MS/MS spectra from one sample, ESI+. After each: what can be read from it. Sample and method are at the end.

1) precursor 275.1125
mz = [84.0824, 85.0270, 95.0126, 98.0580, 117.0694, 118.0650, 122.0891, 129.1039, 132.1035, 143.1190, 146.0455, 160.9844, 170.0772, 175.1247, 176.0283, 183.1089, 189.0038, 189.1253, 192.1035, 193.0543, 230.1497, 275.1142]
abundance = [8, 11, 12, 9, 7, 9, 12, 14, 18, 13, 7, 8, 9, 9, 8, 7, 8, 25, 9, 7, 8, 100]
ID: Small ions: 118.0650 C8H8N+, 95.0126 C5H3O2+. It comes off at 66 s.

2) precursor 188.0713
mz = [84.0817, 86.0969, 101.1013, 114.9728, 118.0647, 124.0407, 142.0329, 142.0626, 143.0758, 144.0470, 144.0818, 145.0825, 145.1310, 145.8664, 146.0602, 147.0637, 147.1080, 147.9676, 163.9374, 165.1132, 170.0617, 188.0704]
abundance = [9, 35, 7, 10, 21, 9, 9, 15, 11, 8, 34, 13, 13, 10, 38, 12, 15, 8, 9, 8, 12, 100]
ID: Composition C11H10NO2+; not identified further. It comes off at 67 s.

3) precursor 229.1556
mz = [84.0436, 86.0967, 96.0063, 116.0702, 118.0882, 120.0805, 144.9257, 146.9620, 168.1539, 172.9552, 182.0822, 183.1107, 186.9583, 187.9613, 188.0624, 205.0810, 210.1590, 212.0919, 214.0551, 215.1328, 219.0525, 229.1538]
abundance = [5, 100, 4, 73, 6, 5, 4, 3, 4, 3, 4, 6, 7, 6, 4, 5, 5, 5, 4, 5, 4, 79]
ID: Likely formula C11H20N2O3 ([M+H]+, ion C11H21N2O3+). Class: Carboxylic acids and derivatives. Estimated probability 0.82. It comes off at 67 s.
Annotated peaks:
- 229.1538 = precursor
- 120.0805 = C8H10N+
- 116.0702 = C5H10NO2+
- 86.0967 = C5H12N+
- 84.0436 = C4H6NO+
Possible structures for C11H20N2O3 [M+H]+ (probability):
- 0.19 Leucylproline, CC(C)CC(N)C(=O)N1CCCC1C(=O)O
- 0.13 H-Ile-Pro-OH, CCC(C)C(N)C(=O)N1CCCC1C(=O)O
- 0.68 other

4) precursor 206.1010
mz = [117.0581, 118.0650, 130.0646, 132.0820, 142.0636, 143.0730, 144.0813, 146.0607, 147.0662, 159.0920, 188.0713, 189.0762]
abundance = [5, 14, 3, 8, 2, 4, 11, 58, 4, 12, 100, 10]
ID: Small ions: 144.0813 C10H10N+, 118.0650 C8H8N+. It comes off at 68 s.

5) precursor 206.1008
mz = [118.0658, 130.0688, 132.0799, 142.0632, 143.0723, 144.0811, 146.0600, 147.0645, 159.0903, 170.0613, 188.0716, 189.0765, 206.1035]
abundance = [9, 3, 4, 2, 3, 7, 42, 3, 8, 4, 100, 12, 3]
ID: Small ions: 144.0811 C10H10N+, 118.0658 C8H8N+. It comes off at 69 s.

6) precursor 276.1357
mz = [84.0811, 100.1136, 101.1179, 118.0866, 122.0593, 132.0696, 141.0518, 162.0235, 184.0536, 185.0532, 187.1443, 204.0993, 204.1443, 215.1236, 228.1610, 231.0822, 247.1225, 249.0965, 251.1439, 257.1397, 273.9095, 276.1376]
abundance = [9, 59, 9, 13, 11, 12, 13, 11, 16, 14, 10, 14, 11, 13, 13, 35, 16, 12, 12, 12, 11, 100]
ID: Small ions: 118.0866 C5H12NO2+, 84.0811 C5H10N+. It comes off at 73 s.

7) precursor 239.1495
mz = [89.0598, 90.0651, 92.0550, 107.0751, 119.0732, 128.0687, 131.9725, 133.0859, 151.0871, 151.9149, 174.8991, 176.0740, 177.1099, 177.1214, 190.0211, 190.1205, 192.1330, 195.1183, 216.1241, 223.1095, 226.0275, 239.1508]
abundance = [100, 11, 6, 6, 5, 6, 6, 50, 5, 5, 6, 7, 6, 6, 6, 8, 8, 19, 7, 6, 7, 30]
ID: [M+H]+ of C10H22O6; a weak lead is pentaethylene glycol, OCCOCCOCCOCCOCCO or something close to it. Estimated probability 0.58. It comes off at 77 s.
Annotated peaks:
- 239.1508 = precursor
- 133.0859 = C6H13O3+
- 89.0598 = C4H9O2+
Possible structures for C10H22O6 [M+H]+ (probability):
- 0.43 pentaethylene glycol, OCCOCCOCCOCCOCCO
- 0.57 other

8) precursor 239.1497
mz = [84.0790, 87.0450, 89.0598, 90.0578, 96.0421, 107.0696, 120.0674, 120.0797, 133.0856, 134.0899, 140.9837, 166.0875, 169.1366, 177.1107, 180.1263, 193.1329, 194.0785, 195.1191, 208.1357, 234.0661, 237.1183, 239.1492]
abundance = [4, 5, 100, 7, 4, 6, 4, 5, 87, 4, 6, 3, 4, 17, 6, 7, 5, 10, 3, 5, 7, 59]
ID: [M+H]+ of C10H22O6; a weak lead is pentaethylene glycol, OCCOCCOCCOCCOCCO or something close to it. A better scan would help confirm this. Estimated probability 0.54. It comes off at 78 s.
Annotated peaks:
- 239.1492 = precursor
- 133.0856 = C6H13O3+
- 107.0696 = C4H11O3+
- 89.0598 = C4H9O2+
- 87.0450 = C4H7O2+
Possible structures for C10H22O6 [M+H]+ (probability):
- 0.39 pentaethylene glycol, OCCOCCOCCOCCOCCO
- 0.61 other

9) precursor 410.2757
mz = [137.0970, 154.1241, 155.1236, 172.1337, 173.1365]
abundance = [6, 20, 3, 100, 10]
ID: Small ions: 172.1337 C9H18NO2+. Formula candidates: C19H40NO8+, score 0.20. It comes off at 79 s.

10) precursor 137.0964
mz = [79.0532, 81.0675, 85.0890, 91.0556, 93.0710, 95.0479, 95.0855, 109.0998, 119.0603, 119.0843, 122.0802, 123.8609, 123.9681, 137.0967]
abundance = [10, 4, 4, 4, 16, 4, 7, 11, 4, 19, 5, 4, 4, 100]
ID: Composition C9H13O+; not identified further. A better scan would help confirm this. It comes off at 80 s.

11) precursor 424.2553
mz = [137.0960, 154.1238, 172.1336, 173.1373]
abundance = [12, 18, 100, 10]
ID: Small ions: 172.1336 C9H18NO2+, 137.0960 C9H13O+. Formula candidates: C19H38NO9+, score 0.20. It comes off at 81 s.

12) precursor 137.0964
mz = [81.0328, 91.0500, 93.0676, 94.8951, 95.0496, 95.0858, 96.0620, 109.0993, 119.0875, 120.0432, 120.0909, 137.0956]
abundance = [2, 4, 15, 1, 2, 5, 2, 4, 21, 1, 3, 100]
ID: Composition C9H13O+; not identified further. May be an in-source fragment. It comes off at 82 s.

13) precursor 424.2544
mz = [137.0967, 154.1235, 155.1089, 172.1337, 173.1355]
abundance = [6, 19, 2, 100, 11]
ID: Small ions: 172.1337 C9H18NO2+, 137.0967 C9H13O+. Formula candidates: C19H38NO9+, score 0.20. It comes off at 82 s.

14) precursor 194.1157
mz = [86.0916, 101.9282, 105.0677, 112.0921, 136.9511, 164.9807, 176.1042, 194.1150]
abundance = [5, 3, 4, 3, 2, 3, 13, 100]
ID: [M+Na]+ of C9H17NO2, probably gabapentin, NCC1(CC(=O)O)CCCCC1. Another ion of the same compound would help confirm this. Estimated probability 0.78. It comes off at 84 s.
Annotated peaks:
- 194.1150 = precursor
- 176.1042 = C9H15NNaO+

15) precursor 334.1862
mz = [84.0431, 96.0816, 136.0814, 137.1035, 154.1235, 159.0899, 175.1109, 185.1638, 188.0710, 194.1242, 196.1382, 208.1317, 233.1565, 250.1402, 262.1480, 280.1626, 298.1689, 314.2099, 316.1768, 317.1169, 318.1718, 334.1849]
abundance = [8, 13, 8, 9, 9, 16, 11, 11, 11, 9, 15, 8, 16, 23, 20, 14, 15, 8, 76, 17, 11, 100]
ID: Best ion formula, uncertain: C15H28NO7+. It comes off at 85 s.

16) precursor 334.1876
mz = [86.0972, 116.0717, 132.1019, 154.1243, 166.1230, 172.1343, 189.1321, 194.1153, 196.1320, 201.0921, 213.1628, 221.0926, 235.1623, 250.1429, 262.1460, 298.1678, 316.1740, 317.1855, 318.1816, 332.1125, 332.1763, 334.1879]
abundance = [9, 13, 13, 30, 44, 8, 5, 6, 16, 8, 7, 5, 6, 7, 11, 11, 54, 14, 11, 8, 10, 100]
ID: Precursor loses 2 H2O to 298.1678, C6H10O5 to 172.1343, C6H12O6 to 154.1243. Small ions: 166.1230 C10H16NO+, 132.1019 C6H14NO2+. It comes off at 86 s.

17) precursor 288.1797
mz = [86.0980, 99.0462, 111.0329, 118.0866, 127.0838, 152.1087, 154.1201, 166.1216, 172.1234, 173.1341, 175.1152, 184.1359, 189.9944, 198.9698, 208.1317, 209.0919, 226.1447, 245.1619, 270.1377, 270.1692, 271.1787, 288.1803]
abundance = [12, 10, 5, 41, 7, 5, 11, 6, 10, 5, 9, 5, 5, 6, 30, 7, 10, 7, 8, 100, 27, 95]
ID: Precursor loses H2O to 270.1692. Small ions: 118.0866 C5H12NO2+. It comes off at 90 s.

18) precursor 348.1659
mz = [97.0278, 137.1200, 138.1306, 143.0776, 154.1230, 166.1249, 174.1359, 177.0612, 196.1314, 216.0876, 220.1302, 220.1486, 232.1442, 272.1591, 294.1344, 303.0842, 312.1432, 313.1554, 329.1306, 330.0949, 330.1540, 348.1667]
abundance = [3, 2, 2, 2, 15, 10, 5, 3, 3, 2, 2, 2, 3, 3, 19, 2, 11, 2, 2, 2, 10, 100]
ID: Best ion formula, uncertain: C15H26NO8+. It comes off at 93 s.

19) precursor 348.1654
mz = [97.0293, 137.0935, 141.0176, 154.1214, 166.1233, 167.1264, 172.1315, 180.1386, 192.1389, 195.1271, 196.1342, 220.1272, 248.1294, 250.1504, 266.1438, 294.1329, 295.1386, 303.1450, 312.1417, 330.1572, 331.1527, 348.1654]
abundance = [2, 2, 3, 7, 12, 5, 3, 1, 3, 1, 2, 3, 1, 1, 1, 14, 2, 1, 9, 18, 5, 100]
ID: Best ion formula, uncertain: C15H26NO8+. A better scan would help confirm this. It comes off at 94 s.

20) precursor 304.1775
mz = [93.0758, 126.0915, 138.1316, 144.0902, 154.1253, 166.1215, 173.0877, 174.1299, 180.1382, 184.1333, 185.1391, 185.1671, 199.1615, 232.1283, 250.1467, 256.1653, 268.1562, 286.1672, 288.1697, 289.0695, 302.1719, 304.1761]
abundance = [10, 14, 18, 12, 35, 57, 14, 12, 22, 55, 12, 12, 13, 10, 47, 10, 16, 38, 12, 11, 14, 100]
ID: Precursor loses H2O to 286.1672, 2 H2O to 268.1562, 3 H2O to 250.1467. Small ions: 126.0915 C7H12NO+. It comes off at 96 s.

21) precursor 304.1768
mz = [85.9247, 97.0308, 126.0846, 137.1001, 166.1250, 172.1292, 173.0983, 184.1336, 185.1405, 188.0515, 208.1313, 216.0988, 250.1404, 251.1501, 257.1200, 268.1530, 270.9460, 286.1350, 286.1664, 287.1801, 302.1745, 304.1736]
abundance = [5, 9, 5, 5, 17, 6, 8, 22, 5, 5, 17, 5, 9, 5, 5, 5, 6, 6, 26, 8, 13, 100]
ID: Precursor loses H2O to 286.1664. Formula candidates: C14H26NO6+, score 0.19. It comes off at 97 s.

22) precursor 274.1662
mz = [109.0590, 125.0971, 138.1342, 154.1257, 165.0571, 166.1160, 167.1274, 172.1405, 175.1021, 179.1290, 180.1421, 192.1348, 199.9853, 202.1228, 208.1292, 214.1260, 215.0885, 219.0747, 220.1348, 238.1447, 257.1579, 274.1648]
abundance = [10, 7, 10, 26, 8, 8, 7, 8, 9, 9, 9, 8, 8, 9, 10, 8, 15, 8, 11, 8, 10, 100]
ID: Precursor loses 2 H2O to 238.1447, 3 H2O to 220.1348. It comes off at 99 s.

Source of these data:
Species: Homo sapiens
Mass spectrometer: maXis impact HD
Material: stool (fecal swab)
Method: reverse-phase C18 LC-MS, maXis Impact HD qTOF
Extract: 90% ethanol-water
Data set: American Gut Phase 1 - Metabolomics
